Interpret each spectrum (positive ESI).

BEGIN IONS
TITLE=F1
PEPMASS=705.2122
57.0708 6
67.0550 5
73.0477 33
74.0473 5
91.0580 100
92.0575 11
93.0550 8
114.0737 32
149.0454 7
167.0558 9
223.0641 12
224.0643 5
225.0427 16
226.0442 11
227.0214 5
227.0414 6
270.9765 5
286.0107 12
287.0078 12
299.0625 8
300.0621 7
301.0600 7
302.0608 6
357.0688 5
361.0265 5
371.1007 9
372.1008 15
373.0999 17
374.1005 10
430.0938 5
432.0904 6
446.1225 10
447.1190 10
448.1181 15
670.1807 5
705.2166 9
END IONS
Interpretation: Formula: undetermined. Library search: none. RT = 14.2 min

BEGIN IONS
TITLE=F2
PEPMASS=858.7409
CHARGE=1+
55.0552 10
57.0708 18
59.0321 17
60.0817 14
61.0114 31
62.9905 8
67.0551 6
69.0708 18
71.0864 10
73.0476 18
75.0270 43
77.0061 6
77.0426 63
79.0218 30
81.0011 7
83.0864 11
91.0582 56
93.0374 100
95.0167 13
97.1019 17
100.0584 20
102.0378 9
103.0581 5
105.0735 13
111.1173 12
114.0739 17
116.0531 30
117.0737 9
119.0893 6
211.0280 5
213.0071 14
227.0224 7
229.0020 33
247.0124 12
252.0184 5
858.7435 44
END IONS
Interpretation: Formula: undetermined. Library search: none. RT = 14.3 min

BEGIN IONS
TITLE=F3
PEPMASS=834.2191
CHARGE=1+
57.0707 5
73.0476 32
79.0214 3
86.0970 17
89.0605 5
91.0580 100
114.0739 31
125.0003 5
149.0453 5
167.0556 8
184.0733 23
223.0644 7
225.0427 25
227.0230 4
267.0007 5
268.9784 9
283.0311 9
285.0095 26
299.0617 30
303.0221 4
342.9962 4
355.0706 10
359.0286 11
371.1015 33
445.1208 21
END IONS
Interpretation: Likely siloxane background ion. Estimated probability 0.95. RT = 14.5 min

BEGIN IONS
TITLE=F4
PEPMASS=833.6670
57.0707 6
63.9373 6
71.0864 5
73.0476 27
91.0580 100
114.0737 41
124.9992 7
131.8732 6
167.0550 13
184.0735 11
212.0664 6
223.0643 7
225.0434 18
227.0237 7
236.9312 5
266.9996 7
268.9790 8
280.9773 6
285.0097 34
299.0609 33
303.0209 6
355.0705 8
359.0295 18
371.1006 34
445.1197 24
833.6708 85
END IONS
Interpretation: Formula: undetermined. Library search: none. RT = 14.7 min

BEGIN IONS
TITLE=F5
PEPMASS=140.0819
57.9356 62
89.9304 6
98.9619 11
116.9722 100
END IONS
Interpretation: Ion C6H10N3O+, likely [M+H]+ of C6H9N3O; structure open. Some main peaks are unassigned, so the spectrum may be mixed. RT = 14.9 min

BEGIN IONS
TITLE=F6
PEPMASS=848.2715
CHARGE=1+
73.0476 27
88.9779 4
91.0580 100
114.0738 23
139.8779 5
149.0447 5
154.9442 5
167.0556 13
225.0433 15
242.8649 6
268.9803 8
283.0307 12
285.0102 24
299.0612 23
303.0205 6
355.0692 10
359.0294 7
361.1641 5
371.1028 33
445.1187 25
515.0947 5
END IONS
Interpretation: Likely siloxane background ion. Estimated probability 0.95. RT = 15.3 min

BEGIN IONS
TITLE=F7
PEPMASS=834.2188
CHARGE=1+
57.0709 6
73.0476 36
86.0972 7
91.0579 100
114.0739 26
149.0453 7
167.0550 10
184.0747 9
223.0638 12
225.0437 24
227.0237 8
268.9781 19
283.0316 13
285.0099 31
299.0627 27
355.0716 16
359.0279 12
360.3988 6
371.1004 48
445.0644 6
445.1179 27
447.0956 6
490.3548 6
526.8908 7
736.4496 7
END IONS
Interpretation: Likely siloxane background ion. Estimated probability 0.95. RT = 15.3 min

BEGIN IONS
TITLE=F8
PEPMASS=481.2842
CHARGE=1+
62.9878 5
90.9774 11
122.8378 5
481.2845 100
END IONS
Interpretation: Ion formula probably C28H43NaO3P+. Another ion of the same compound would help confirm this. RT = 15.4 min

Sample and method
Acquired on: Q Exactive
Method: C18 positive, Q Exactive Plus
Run type: blank
Data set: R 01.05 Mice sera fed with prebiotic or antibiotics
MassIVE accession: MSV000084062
